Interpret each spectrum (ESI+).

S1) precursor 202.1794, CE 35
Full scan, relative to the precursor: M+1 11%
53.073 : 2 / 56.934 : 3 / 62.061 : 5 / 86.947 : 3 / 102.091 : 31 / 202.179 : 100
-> Likely 4-Hydroxy-1-(2-hydroxyethyl)-2,2,6,6-tetramethylpiperidine, CC1(C)CC(O)CC(C)(C)N1CCO (C11H23NO2, [M+H]+). RT = 18 s.
Fragment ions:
- 62.061 C2H8NO+ (loss of C9H16O)
- 102.091 C5H12NO+ (loss of C6H12O)
- 202.179 C11H24NO2+ (precursor)
Chance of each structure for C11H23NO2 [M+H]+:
- 4-Hydroxy-1-(2-hydroxyethyl)-2,2,6,6-tetramethylpiperidine, CC1(C)CC(O)CC(C)(C)N1CCO: 0.77
- other: 0.23

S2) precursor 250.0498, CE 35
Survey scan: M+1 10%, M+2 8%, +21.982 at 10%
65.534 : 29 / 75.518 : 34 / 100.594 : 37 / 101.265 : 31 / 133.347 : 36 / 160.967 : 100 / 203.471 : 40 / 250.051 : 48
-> Composition C7H17KNO4S+; not identified further. This ion alone may not settle the call. Much of the strong signal is not assigned to this ion. RT = 22 s

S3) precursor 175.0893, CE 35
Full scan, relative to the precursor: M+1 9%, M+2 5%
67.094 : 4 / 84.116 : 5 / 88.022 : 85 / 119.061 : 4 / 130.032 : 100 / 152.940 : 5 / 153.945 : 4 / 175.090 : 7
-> [M+H]+ of C7H14N2OS; best candidate, uncertain: N,N-dimethylmorpholine-4-carbothioamide, CN(C)C(=S)N1CCOCC1. A better scan would help confirm this. RT = 21 s.
Fragment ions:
- 88.022 C3H6NS+ (loss of C4H9NO)
- 130.032 C5H8NOS+ (loss of C2H7N)
- 175.090 C7H15N2OS+ (precursor)
Chance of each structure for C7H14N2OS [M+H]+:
- N,N-dimethylmorpholine-4-carbothioamide, CN(C)C(=S)N1CCOCC1: 0.55
- other: 0.45

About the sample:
Species: Mus musculus
Instrument: Thermo Q Exactive Orbitrap
Study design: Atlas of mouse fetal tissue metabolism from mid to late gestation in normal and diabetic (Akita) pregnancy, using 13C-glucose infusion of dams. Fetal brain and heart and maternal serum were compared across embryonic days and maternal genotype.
Material: maternal serum
Time: embryonic day 12
Treatment: 13C-glucose infusion of dam for 3 hours
Genotype: Akita diabetic dam
Health: diabetic pregnancy (hyperglycemic)
Dataset: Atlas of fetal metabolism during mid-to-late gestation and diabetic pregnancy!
